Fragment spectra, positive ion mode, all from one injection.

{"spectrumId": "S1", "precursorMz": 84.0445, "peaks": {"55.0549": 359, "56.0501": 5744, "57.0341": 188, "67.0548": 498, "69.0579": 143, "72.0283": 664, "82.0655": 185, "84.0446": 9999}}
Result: Ion C4H6NO+, likely [M+H]+ of C4H5NO; structure open. Confidence 0.80. The spectrum may be mixed. Retention 1.3 min. Energy setting: 30.
Annotated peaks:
84.0446 C4H6NO+ (precursor)
56.0501 C3H6N+

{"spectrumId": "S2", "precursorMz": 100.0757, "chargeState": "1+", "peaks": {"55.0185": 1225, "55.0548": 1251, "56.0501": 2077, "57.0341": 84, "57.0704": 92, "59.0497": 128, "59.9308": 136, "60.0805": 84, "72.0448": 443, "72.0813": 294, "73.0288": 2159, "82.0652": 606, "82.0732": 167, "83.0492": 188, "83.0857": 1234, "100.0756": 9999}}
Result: The ion is C5H10NO+. Confidence 1.00. Retention 1.2 min. Energy setting: 30.
Annotated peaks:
100.0756 C5H10NO+ (precursor)
83.0492 C5H7O+
82.0652 C5H8N+
72.0813 C4H10N+
72.0448 C3H6NO+
59.0497 C3H7O+
57.0704 C4H9+
56.0501 C3H6N+
55.0548 C4H7+
55.0185 C3H3O+
Ranked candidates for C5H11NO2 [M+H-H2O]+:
5-aminopentanoate, NCCCCC(=O)O 12%
not listed 88%

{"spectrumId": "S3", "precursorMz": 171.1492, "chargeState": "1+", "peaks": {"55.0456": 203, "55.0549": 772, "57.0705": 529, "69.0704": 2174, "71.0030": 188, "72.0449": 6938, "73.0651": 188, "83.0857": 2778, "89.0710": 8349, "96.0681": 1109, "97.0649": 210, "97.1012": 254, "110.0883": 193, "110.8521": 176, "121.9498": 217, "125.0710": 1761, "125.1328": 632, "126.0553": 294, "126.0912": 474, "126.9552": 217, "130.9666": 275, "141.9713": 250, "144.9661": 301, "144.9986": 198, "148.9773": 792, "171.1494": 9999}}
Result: [M+H]+ of C9H18N2O; best candidate, uncertain: 3-Cyclohexyl-1,1-dimethylurea, CN(C)C(=O)NC1CCCCC1. Confidence 0.54. Retention 1.2 min. Energy setting: 30.
Annotated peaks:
171.1494 C9H19N2O+ (precursor)
126.0912 C7H12NO+
89.0710 C3H9N2O+
83.0857 C6H11+
72.0449 C3H6NO+
69.0704 C5H9+
57.0705 C4H9+
55.0549 C4H7+
Ranked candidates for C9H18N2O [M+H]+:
3-Cyclohexyl-1,1-dimethylurea, CN(C)C(=O)NC1CCCCC1 54%
not listed 46%

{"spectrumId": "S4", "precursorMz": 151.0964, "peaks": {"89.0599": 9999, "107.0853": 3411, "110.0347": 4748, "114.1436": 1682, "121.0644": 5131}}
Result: Ion C6H15O4+, likely [M+H]+ of C6H14O4; structure open. The spectrum may be mixed. Retention 1.6 min. Energy setting: 30.

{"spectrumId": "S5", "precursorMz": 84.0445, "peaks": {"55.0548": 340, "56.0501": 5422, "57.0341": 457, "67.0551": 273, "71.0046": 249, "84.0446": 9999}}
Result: Ion C4H6NO+, likely [M+H]+ of C4H5NO; structure open. A better scan would help confirm this. Confidence 0.75. The spectrum may be mixed. Retention 1.6 min. Energy setting: 30.
Annotated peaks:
84.0446 C4H6NO+ (precursor)
57.0341 C3H5O+
56.0501 C3H6N+

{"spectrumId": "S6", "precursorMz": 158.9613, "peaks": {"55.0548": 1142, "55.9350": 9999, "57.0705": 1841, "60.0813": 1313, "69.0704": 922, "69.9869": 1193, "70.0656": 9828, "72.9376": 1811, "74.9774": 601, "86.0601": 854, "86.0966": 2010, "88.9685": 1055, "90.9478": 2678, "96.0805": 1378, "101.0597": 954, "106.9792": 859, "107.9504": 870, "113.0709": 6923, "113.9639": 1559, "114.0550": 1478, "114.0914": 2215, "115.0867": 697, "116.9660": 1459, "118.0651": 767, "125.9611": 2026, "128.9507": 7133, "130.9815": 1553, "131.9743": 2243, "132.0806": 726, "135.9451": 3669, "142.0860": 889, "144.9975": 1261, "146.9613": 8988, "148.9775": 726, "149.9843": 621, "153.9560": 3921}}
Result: Likely iron adduct ion: FeC3H5NO3+. A better scan would help confirm this. Confidence 0.95. The spectrum may be mixed. Retention 1.2 min. Energy setting: 30.

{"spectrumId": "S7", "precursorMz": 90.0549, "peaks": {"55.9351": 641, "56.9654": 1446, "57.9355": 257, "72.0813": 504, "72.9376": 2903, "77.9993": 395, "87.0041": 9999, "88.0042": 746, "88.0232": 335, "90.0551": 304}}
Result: The ion is C3H8NO2+. Some main peaks are unassigned, so the spectrum may be mixed. Retention 1.1 min. Energy setting: 30.

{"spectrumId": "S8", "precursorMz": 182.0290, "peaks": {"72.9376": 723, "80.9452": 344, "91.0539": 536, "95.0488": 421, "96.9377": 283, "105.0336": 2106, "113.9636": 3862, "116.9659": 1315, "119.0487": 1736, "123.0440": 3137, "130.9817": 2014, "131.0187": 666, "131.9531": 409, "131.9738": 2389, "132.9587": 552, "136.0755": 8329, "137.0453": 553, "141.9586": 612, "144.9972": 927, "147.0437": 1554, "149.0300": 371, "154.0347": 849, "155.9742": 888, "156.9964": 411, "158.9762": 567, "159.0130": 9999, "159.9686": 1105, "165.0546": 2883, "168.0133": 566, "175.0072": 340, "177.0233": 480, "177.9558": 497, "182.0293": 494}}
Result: No confident match or formula. The spectrum may be mixed. Retention 1.2 min. Energy setting: 30.

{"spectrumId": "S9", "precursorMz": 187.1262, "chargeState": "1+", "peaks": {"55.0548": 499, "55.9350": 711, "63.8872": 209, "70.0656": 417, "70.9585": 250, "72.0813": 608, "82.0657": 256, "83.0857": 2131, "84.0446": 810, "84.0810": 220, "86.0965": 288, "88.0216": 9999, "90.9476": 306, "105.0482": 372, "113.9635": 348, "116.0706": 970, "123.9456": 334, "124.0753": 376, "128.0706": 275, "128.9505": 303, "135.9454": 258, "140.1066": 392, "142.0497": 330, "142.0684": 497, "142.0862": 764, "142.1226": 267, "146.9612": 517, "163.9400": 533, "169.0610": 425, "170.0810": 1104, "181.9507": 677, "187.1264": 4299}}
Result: Tentatively 3-cyclohexyl-1,1-dimethylthiourea, CN(C)C(=S)NC1CCCCC1 or a related isomer (C9H18N2S, [M+H]+). Confidence 0.52. Retention 1.5 min. Energy setting: 30.
Annotated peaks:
187.1264 C9H19N2S+ (precursor)
142.0684 C7H12NS+
88.0216 C3H6NS+
83.0857 C6H11+
72.0813 C4H10N+
70.0656 C4H8N+
55.0548 C4H7+
Ranked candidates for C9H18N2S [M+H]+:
3-cyclohexyl-1,1-dimethylthiourea, CN(C)C(=S)NC1CCCCC1 34%
not listed 66%

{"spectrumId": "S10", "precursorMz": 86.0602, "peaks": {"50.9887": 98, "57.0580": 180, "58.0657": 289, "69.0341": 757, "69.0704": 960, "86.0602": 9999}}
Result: Ion C4H8NO+, likely [M+H]+ of C4H7NO; structure open. Confidence 0.94. The spectrum may be mixed. Retention 1.2 min. Energy setting: 30.
Annotated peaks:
86.0602 C4H8NO+ (precursor)
69.0341 C4H5O+
58.0657 C3H8N+
Ranked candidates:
2-Pyrrolidinone, OC1=NCCC1 as [M+H]+ 12%
gamma-Aminobutyric acid, NCCCC(=O)O as [M+H-H2O]+ 4%
not listed 84%

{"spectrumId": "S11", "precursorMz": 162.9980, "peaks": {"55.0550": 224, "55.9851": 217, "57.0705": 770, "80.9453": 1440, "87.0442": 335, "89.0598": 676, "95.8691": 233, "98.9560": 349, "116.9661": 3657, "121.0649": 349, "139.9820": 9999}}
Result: Reads as inorganic or metal-containing ion. Confidence 0.80. The spectrum may be mixed. Retention 1.6 min. Energy setting: 30.

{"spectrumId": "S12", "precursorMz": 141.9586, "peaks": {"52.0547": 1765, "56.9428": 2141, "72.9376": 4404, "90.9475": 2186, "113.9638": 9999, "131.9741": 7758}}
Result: Reads as inorganic or metal-containing ion. Confidence 0.80. Retention 1.6 min. Energy setting: 30.

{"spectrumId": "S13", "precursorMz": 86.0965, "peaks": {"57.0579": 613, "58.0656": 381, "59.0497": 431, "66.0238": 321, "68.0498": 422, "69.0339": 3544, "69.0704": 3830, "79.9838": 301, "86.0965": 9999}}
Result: Ion C5H12N+, likely [M+H]+ of C5H11N; structure open. Confidence 0.78. Retention 1.1 min. Energy setting: 30.
Annotated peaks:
86.0965 C5H12N+ (precursor)
69.0704 C5H9+
58.0656 C3H8N+

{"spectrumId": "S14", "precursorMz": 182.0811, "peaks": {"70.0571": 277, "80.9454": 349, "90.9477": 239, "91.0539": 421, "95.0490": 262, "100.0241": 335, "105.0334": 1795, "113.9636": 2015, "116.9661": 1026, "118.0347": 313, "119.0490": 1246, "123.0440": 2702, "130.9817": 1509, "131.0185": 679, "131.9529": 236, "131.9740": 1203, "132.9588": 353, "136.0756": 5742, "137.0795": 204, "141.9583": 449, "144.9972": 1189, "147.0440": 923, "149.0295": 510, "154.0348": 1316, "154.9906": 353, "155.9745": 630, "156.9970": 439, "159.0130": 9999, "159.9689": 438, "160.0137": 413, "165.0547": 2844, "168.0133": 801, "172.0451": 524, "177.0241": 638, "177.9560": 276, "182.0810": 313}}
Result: The ion is C9H12NO3+. A better scan would help confirm this. Some main peaks are unassigned, so the spectrum may be mixed. The spectrum may be mixed. Retention 1.1 min. Energy setting: 30.

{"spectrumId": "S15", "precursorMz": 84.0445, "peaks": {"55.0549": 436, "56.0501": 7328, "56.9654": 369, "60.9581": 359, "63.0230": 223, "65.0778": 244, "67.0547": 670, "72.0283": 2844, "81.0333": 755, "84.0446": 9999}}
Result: Ion formula probably C4H6NO+. A better scan would help confirm this. Confidence 0.81. The spectrum may be mixed. Retention 1.0 min. Energy setting: 30.
Annotated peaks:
84.0446 C4H6NO+ (precursor)
56.0501 C3H6N+

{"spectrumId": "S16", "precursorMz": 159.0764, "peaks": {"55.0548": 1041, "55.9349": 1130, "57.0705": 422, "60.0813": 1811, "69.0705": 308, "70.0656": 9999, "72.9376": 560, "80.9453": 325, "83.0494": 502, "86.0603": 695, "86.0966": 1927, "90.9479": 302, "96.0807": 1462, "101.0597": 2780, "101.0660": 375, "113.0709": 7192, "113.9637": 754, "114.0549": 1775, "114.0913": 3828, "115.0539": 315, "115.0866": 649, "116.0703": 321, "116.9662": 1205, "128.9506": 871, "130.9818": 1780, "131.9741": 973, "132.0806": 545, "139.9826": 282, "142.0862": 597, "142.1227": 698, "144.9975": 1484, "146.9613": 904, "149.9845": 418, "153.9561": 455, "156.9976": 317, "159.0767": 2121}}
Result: Ion formula probably C6H11N2O3+. Confidence 0.69. The spectrum may be mixed. Retention 1.0 min. Energy setting: 30.
Annotated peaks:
159.0767 C6H11N2O3+ (precursor)
115.0866 C5H11N2O+
114.0549 C5H8NO2+
113.0709 C5H9N2O+
101.0597 C5H9O2+
86.0603 C4H8NO+
83.0494 C5H7O+
70.0656 C4H8N+
60.0813 C3H10N+
57.0705 C4H9+
55.0548 C4H7+

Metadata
MS platform: Thermo Scientific Q Exactive Plus
